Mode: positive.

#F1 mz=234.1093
m/z 234.113 999 "precursor" | 128.070 317 "C6H10NO2+" | 107.049 239 "C7H7O+" | 206.118 11.
Result: Ion C13H16NO3+, likely [M+H]+ of C13H15NO3; structure open. (p = 0.84). tR 183 s.

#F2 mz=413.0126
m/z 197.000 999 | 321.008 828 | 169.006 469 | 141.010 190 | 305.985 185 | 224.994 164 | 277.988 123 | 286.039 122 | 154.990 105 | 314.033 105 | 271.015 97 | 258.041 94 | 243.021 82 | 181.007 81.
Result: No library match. No confident formula. tR 222 s.

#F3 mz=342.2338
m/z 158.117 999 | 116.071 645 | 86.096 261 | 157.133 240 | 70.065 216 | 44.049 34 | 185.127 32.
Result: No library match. No confident formula. Low-mass fragments fit 116.071 C5H10NO2+, 86.096 C5H12N+, 70.065 C4H8N+. Possible markers: 86.096 (leucine or isoleucine immonium), 70.065 (proline immonium). tR 223 s.

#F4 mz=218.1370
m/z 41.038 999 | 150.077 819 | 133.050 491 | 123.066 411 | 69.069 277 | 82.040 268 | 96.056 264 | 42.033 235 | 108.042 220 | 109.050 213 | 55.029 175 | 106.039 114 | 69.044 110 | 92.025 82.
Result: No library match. No confident formula. Low-mass fragments fit 69.069 C5H9+, 69.044 C3H5N2+, 55.029 C2H3N2+, 42.033 C2H4N+, 41.038 C3H5+. tR 178 s.

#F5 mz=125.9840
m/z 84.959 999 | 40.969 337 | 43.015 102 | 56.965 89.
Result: Reads as inorganic or metal-containing ion. A better scan would help confirm this. (p = 0.66). tR 218 s.

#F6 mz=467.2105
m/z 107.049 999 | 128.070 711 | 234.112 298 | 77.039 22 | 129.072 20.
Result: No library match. Tentative formulas, best first: C25H31N4O3S+ 0.18. tR 193 s.

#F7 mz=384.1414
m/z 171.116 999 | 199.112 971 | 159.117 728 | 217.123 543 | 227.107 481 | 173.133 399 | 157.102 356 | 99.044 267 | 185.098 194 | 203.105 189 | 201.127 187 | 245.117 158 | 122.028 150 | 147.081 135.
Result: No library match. No confident formula. Low-mass fragments fit 173.133 C13H17+, 171.116 C13H15+, 159.117 C12H15+, 157.102 C12H13+. tR 199 s.

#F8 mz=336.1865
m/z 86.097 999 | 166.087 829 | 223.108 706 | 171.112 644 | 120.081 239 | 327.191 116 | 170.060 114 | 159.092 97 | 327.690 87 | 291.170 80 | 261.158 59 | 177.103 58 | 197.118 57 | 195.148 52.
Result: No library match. No confident formula. Low-mass fragments fit 120.081 C8H10N+, 86.097 C5H12N+. Possible markers: 120.081 (phenylalanine immonium), 86.097 (leucine or isoleucine immonium). tR 183 s.

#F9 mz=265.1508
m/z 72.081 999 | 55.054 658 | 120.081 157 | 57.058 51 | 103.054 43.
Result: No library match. No confident formula. Low-mass fragments fit 72.081 C4H10N+, 55.054 C4H7+. tR 181 s.

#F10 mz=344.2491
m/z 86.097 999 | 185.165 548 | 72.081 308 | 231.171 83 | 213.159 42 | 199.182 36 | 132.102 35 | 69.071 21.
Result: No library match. No confident formula. Low-mass fragments fit 86.097 C5H12N+, 72.081 C4H10N+. Possible markers: 86.097 (leucine or isoleucine immonium). tR 177 s.

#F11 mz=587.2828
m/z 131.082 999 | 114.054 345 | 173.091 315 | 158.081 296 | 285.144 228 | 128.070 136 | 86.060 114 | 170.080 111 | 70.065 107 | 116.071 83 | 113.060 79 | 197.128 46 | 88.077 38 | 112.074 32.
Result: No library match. No confident formula. Low-mass fragments fit 173.091 C7H13N2O3+, 116.071 C5H10NO2+, 114.054 C5H8NO2+, 113.060 C6H9O2+, 86.060 C4H8NO+, 70.065 C4H8N+. tR 179 s.

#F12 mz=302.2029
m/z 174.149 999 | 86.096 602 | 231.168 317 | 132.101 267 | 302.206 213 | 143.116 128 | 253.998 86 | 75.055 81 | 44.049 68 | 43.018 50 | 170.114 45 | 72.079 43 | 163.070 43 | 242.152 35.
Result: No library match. No confident formula. Low-mass fragments fit 86.096 C5H12N+, 75.055 C2H7N2O+, 44.049 C2H6N+, 43.018 C2H3O+. Possible markers: 86.096 (leucine or isoleucine immonium). tR 206 s.

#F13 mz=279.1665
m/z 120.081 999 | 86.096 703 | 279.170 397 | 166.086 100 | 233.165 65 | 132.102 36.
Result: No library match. No confident formula. Low-mass fragments fit 86.096 C5H12N+. Possible markers: 86.096 (leucine or isoleucine immonium). tR 173 s.

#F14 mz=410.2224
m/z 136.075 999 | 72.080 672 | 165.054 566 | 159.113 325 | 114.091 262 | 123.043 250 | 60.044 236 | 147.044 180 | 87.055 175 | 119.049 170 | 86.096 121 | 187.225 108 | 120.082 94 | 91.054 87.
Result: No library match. No confident formula. Low-mass fragments fit 120.082 C8H10N+, 91.054 C7H7+, 87.055 C3H7N2O+, 86.096 C5H12N+, 72.080 C4H10N+, 60.044 C2H6NO+. tR 205 s.

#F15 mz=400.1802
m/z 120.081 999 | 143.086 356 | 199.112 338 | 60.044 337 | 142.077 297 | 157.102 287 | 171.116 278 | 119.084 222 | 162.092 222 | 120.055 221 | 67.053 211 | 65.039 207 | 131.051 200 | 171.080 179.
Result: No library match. No confident formula. Low-mass fragments fit 157.102 C12H13+, 143.086 C11H11+, 120.081 C8H10N+, 65.039 C5H5+, 60.044 C2H6NO+. Possible markers: 120.081 (phenylalanine immonium). tR 203 s.

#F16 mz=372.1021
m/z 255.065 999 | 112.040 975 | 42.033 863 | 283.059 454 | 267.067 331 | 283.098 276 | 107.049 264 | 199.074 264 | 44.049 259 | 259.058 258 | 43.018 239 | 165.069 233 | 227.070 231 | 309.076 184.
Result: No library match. No confident formula. Low-mass fragments fit 112.040 C5H6NO2+, 44.049 C2H6N+, 43.018 C2H3O+, 42.033 C2H4N+. tR 213 s.

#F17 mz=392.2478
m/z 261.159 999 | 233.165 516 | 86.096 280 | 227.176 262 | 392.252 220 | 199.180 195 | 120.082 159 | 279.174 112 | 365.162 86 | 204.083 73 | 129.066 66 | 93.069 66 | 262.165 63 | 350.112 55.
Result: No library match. No confident formula. Low-mass fragments fit 120.082 C8H10N+, 93.069 C7H9+, 86.096 C5H12N+. Possible markers: 120.082 (phenylalanine immonium), 86.096 (leucine or isoleucine immonium). tR 225 s.

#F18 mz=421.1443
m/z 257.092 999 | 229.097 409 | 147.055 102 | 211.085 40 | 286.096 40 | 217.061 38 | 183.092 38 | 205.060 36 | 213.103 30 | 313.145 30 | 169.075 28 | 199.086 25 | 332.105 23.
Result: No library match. Tentative formulas, best first: C16H25N2O11+ 0.34. tR 223 s.

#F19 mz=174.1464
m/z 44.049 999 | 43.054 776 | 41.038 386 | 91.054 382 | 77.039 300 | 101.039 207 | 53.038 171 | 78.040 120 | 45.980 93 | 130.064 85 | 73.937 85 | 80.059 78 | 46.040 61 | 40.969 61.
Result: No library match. No confident formula. Low-mass fragments fit 41.038 C3H5+. tR 176 s.

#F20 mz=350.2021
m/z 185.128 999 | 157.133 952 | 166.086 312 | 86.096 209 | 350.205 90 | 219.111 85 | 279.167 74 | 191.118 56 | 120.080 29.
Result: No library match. No confident formula. Low-mass fragments fit 86.096 C5H12N+. Possible markers: 86.096 (leucine or isoleucine immonium). tR 194 s.

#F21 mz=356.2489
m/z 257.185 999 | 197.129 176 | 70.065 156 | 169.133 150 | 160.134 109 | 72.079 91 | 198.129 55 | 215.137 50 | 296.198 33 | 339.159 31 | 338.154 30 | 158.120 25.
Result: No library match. No confident formula. Low-mass fragments fit 70.065 C4H8N+. Possible markers: 70.065 (proline immonium). tR 217 s.

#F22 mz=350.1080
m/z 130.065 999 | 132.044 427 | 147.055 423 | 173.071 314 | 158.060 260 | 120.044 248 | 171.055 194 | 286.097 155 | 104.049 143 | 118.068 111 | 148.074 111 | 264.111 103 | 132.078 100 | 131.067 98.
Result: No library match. No confident formula. Low-mass fragments fit 130.065 C9H8N+, 104.049 C7H6N+. Possible markers: 130.065 (indole methylene). tR 225 s.

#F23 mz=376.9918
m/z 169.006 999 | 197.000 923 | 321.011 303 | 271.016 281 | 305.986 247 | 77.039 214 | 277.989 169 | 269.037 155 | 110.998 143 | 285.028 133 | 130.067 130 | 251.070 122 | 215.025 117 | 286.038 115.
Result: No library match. No confident formula. Low-mass fragments fit 77.039 C6H5+. tR 221 s.

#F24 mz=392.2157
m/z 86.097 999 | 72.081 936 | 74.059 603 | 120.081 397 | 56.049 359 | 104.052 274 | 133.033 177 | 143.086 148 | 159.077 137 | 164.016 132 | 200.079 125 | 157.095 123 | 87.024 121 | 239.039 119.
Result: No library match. No confident formula. Low-mass fragments fit 143.086 C11H11+, 120.081 C8H10N+, 86.097 C5H12N+, 74.059 C3H8NO+, 72.081 C4H10N+, 56.049 C3H6N+. Possible markers: 120.081 (phenylalanine immonium), 86.097 (leucine or isoleucine immonium). tR 216 s.

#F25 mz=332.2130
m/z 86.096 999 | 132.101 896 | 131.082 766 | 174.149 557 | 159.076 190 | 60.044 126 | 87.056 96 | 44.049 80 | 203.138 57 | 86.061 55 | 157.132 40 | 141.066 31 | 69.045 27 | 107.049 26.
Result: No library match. No confident formula. Low-mass fragments fit 87.056 C3H7N2O+, 86.096 C5H12N+, 86.061 C4H8NO+, 60.044 C2H6NO+, 44.049 C2H6N+. Possible markers: 86.096 (leucine or isoleucine immonium). tR 201 s.

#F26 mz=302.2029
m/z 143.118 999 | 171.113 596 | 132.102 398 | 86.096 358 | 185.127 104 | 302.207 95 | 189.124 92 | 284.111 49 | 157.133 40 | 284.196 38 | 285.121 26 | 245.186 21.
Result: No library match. No confident formula. Low-mass fragments fit 143.118 C7H15N2O+, 86.096 C5H12N+. Possible markers: 86.096 (leucine or isoleucine immonium). tR 167 s.

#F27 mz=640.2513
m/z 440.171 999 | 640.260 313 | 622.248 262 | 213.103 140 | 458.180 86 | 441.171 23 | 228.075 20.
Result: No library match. Tentative formulas, best first: C25H42N3O16+ 0.10. tR 220 s.

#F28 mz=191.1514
m/z 149.107 999 "C9H13N2+ loss of C3H6" | 191.153 906 "precursor" | 121.076 648 "C7H9N2+ loss of C5H10" | 109.077 450 "C6H9N2+ loss of C6H10" | 176.130 427 "C11H16N2+•" | 135.093 304 | 55.054 254 "C4H7+" | 108.067 237 | 42.034 232 "C2H4N+" | 91.056 191 | 103.049 149 | 150.112 145 | 161.108 144 "C10H13N2+ loss of C2H6" | 90.047 144 "C7H6+•".
Result: Ion C12H19N2+, likely [M+H]+ of C12H18N2; structure open. (p = 0.80). tR 176 s.

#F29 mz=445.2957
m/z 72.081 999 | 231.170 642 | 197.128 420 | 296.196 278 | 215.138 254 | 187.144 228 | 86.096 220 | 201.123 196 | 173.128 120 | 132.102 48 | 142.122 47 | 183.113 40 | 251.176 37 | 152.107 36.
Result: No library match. No confident formula. Low-mass fragments fit 86.096 C5H12N+, 72.081 C4H10N+. Possible markers: 86.096 (leucine or isoleucine immonium). tR 187 s.

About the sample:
Source: Penicillium atrosanguineum
Acquired on: 6545 Q-TOF LC/MS
Preparation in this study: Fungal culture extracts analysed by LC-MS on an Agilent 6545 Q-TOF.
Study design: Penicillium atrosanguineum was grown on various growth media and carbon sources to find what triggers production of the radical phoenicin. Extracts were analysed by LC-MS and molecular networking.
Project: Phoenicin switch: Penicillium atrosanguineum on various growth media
